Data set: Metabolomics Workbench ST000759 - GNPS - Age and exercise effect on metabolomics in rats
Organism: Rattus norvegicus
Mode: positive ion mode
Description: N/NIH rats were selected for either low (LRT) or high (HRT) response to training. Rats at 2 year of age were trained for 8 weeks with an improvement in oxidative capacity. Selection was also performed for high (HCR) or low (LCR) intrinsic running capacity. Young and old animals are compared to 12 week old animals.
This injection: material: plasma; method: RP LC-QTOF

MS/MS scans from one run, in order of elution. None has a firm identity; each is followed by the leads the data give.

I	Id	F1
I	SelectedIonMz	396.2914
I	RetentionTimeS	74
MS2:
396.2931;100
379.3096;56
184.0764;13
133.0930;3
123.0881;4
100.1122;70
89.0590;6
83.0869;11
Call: Small ions: 100.1122 C6H14N+, 89.0590 C4H9O2+.

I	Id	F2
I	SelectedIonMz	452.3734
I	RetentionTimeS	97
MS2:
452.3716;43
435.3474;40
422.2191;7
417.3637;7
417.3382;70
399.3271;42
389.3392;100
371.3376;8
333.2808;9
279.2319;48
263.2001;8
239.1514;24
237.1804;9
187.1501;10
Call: Mass differences fit NH3 to 435.3474, H2O + NH3 to 417.3382.

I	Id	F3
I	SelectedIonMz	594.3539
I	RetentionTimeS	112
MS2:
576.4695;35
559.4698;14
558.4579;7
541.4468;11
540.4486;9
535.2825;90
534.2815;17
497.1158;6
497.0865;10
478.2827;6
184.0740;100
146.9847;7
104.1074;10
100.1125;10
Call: Ion formula probably C30H54NNaO7P+. Class: Glycerophospholipids.
Assigned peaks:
- 535.2825 C27H45NaO7P+ loss of C3H9N
- 146.9847 C4H4O4P+
- 104.1074 C5H14NO+
- 100.1125 C6H14N+

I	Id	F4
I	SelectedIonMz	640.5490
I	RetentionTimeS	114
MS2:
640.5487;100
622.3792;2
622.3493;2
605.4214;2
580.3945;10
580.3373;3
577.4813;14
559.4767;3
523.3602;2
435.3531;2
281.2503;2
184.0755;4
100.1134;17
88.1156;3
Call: Small ions: 100.1134 C6H14N+.

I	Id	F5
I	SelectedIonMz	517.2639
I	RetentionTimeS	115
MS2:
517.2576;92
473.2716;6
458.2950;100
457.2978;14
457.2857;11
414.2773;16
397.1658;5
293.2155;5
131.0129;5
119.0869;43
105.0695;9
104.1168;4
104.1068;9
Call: Small ions: 119.0869 C9H11+, 104.1068 C5H14NO+.

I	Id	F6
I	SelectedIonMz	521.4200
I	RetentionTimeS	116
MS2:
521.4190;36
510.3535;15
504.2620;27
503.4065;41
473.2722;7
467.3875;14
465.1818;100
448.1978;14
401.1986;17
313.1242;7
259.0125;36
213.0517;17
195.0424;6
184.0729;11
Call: Ion formula probably C32H57O5+. Some main peaks are unassigned, so the spectrum may be mixed.

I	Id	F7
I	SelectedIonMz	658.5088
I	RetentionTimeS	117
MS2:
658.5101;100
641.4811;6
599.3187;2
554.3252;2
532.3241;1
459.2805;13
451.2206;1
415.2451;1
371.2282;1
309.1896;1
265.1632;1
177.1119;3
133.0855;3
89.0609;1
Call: Ion formula probably C33H72NO11+.
Structure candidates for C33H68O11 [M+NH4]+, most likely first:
- CCCCCCCCCCCC(C)OCCOCCOCCOCCOCCOCCOCCOCCOCCOCCO, p=0.28
- C13-Alcohol-10-ethoxylate, CCCCCCCCCCCCCOCCOCCOCCOCCOCCOCCOCCOCCOCCOCCO, p=0.10
- none of these, p=0.62
Assigned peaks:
- 658.5101 precursor
- 641.4811 C33H69O11+ loss of NH3
- 459.2805 C20H43O11+
- 371.2282 C16H35O9+
- 309.1896 C14H29O7+
- 177.1119 C8H17O4+
- 133.0855 C6H13O3+
- 89.0609 C4H9O2+

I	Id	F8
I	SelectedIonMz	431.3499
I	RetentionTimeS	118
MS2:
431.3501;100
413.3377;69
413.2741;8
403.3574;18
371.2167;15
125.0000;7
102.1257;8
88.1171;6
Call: Ion formula probably C28H47O3+. This ion alone may not settle the call.

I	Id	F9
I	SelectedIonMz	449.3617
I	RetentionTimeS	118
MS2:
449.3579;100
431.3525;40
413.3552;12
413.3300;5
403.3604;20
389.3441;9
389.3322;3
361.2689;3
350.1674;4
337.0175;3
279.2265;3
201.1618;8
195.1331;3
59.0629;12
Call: Tentative formulas, best first: C28H49O4+ (36% of fragment height). Top candidate: [M+H]+ of C28H48O4. Under C28H49O4+: main product ions: 431.3525 C28H47O3+, 403.3604 C27H47O2+, 389.3441 C26H45O2+. Mass differences fit H2O to 431.3525, C2H4O2 to 389.3441.

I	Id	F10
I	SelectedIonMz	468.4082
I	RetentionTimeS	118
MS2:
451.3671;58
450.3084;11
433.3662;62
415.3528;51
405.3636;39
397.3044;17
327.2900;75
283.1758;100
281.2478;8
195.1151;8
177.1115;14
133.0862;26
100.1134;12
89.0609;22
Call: Small ions: 100.1134 C6H14N+, 89.0609 C4H9O2+.

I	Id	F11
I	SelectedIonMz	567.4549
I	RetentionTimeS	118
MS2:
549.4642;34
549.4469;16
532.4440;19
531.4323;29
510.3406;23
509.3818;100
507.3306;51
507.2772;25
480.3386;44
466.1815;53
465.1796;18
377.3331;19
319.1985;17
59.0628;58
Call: Ion formula probably C29H63N2O8+. This ion alone may not settle the call.

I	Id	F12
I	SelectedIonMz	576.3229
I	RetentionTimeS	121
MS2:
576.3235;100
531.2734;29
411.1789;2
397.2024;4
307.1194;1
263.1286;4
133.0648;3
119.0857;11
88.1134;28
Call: Small ions: 119.0857 C9H11+, 88.1134 C5H14N+.

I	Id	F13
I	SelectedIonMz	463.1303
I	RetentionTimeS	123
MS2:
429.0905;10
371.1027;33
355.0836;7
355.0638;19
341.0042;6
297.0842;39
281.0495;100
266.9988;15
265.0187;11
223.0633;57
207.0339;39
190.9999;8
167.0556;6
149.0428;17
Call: Likely siloxane background ion.

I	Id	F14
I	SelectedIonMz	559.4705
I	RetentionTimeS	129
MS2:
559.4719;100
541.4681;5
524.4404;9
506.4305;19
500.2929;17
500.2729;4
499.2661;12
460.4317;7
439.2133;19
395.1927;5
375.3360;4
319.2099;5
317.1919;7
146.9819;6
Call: No confident match or formula.

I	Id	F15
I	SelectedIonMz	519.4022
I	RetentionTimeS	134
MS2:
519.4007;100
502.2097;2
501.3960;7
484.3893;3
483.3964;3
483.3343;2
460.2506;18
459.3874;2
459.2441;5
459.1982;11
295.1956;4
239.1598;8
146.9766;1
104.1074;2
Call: Mass differences fit H2O to 501.3960. Small ions: 104.1074 C5H14NO+.

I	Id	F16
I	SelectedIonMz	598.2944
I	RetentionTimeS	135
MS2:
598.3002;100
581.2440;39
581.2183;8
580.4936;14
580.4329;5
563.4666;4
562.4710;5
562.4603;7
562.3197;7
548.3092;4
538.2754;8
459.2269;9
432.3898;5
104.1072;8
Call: Mass differences fit HCl to 562.3197, C2H4O2 to 538.2754. Small ions: 104.1072 C5H14NO+.

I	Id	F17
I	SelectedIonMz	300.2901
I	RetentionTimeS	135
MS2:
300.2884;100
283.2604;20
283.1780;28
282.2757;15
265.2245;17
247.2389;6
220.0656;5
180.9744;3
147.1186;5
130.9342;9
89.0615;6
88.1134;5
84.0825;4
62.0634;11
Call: The ion is C18H38NO2+. This scan alone may not settle the call.

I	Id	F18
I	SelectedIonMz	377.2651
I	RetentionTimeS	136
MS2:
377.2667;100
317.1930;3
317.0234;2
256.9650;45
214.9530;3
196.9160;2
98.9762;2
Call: Ion formula probably C21H38NaO4+. This ion alone may not settle the call.

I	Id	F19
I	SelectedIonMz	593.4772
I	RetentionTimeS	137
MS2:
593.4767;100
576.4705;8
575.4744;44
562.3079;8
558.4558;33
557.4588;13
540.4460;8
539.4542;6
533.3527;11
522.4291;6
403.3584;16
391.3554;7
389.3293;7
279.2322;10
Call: The ion is C36H65O6+.

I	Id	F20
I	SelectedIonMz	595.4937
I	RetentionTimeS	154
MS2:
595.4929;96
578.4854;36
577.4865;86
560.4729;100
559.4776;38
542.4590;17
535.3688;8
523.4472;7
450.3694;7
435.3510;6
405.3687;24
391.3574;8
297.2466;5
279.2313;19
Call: Ion formula probably C36H67O6+. The call may need more than this one scan.

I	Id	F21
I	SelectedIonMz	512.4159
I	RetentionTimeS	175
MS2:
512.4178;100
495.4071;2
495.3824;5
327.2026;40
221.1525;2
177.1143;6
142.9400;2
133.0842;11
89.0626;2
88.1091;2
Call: Ion formula probably C26H58NO8+. The call may need more than this one scan.
Structure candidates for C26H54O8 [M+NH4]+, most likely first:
- Dodecylheptaglycol, CCCCCCCCCCCCOCCOCCOCCOCCOCCOCCOCCO, p=0.33
- none of these, p=0.67
Assigned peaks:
- 512.4178 precursor
- 327.2026 C14H31O8+
- 177.1143 C11H15NO+•

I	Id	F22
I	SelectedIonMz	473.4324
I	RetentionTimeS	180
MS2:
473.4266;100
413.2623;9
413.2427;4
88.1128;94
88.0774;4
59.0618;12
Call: Tentative formulas, best first: C27H57N2O4+ (52% of fragment height). Small ions: 88.1128 C5H14N+.

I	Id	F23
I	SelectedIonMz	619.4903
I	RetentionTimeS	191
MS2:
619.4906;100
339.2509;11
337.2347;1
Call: Ion formula probably C36H68NaO6+.
Assigned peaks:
- 619.4906 precursor
- 339.2509 C18H36NaO4+
- 337.2347 C18H34NaO4+

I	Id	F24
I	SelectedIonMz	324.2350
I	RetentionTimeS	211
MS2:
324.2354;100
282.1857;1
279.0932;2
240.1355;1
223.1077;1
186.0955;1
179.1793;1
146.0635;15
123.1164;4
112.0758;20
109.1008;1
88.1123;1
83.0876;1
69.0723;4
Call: Ion formula probably C19H34NOS+.
Assigned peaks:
- 324.2354 precursor
- 186.0955 C9H16NOS+
- 179.1793 C13H23+
- 146.0635 C6H12NOS+
- 123.1164 C9H15+
- 112.0758 C6H10NO+
- 109.1008 C8H13+
- 88.1123 C5H14N+

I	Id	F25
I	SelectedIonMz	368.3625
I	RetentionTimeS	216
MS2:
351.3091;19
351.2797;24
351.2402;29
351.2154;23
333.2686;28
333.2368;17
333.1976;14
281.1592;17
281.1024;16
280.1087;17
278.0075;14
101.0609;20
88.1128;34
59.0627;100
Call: Small ions: 101.0609 C5H9O2+, 88.1128 C5H14N+.

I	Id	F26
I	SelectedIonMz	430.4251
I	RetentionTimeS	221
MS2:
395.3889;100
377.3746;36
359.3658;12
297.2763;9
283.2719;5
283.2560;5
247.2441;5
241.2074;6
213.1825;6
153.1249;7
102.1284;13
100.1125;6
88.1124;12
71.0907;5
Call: Mass differences fit H2O + NH3 to 395.3889. Small ions: 102.1284 C6H16N+, 100.1125 C6H14N+, 88.1124 C5H14N+.

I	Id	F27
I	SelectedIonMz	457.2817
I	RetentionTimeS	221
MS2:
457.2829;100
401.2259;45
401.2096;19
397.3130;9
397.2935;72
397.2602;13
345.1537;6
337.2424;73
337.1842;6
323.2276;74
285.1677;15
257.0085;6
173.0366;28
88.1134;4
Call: Mass differences fit C2H4O2 to 397.2602. Small ions: 88.1134 C5H14N+.

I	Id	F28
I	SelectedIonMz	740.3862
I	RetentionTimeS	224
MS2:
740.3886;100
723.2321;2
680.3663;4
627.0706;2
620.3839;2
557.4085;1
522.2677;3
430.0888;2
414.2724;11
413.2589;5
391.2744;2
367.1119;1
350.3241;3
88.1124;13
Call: Mass differences fit C2H4O2 to 680.3663. Small ions: 88.1124 C5H14N+.

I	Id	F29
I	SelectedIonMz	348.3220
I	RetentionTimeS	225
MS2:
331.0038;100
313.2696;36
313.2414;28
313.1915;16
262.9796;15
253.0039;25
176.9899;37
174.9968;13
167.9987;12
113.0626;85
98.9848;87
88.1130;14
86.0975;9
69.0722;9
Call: Small ions: 88.1130 C5H14N+, 86.0975 C5H12N+.
